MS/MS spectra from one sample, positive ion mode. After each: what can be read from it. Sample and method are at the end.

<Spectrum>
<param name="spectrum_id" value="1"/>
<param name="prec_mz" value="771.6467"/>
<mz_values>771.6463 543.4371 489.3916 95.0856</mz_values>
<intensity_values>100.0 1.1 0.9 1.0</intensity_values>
<label>"C47H88NaO6+ (precursor)" "C33H60NaO4+" "C29H54NaO4+" "C7H11+"</label>
</Spectrum>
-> Ion formula probably C47H88NaO6+.

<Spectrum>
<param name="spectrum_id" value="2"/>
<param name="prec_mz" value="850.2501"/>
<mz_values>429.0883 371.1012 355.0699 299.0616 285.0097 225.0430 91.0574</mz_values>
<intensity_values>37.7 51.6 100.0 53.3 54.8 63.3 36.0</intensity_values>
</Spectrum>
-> Reads as siloxane background ion.

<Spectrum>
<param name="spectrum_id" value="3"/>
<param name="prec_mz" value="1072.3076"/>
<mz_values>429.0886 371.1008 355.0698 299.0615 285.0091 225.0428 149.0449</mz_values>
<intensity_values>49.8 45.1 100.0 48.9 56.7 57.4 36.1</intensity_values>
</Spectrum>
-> Reads as siloxane background ion.

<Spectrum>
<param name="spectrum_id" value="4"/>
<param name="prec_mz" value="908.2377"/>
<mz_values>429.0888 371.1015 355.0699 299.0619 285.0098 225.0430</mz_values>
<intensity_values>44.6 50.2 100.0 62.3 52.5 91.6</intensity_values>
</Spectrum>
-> Reads as siloxane background ion.

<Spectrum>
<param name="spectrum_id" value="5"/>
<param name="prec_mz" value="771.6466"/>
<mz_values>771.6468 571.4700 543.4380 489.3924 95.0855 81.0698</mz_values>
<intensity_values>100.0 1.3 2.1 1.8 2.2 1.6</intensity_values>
<label>"C47H88NaO6+ (precursor)" "C35H64NaO4+" "C33H60NaO4+" "C29H54NaO4+" "C7H11+" "C6H9+"</label>
</Spectrum>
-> Ion formula probably C47H88NaO6+.

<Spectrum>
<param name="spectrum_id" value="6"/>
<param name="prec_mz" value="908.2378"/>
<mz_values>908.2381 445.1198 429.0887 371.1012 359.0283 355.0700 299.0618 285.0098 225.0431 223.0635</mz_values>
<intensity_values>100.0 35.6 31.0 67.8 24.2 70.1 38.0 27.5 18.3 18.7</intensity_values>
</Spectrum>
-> Reads as siloxane background ion.

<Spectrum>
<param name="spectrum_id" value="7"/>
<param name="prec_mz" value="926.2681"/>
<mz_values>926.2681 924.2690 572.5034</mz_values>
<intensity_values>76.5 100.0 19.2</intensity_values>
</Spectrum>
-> Reads as siloxane background ion. This scan alone may not settle the call.

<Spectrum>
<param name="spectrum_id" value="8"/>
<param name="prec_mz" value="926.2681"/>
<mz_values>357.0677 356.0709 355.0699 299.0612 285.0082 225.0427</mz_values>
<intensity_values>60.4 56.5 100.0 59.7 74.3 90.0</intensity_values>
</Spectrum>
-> Reads as siloxane background ion.

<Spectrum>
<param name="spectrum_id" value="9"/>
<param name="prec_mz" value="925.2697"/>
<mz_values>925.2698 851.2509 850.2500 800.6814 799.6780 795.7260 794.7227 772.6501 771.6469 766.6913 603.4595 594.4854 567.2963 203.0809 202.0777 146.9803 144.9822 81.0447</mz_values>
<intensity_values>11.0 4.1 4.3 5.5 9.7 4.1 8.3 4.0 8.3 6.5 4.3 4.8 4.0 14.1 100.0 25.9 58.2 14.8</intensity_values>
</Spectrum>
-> Reads as siloxane background ion. This scan alone may not settle the call.

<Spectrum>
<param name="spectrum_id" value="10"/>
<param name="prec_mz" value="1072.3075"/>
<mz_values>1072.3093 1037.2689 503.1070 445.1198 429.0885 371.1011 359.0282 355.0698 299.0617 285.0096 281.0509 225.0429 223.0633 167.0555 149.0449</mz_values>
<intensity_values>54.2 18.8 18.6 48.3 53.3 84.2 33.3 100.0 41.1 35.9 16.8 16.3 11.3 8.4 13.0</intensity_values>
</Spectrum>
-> Neutral losses: H2O + NH3 to 1037.2689. Low-mass fragments fit 149.0449 C5H9O5+.

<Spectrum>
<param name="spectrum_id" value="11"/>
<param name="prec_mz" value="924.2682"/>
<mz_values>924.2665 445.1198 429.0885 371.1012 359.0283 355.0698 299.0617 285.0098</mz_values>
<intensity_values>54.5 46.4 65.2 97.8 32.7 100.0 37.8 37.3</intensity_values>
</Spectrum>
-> Reads as siloxane background ion.

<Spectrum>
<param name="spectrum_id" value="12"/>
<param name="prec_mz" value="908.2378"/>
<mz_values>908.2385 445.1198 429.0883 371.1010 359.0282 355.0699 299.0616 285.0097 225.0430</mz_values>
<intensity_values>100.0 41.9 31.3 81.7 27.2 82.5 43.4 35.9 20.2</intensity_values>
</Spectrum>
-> Reads as siloxane background ion.

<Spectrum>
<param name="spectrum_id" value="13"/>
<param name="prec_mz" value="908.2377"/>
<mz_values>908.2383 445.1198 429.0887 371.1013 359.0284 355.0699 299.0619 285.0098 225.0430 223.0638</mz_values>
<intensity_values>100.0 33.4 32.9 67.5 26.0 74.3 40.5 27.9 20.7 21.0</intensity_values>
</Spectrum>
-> Reads as siloxane background ion.

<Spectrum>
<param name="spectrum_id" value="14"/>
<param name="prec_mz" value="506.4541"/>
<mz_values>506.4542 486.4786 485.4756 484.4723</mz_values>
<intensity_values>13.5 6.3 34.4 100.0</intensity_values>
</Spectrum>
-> Composition C30H61NNaO3+; not identified further. This ion alone may not settle the call. Some main peaks are unassigned, so the spectrum may be mixed.

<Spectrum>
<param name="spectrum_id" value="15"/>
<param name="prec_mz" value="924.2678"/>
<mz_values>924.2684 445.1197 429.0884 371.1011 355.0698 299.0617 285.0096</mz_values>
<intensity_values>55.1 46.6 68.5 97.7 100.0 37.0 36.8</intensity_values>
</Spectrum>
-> Reads as siloxane background ion.
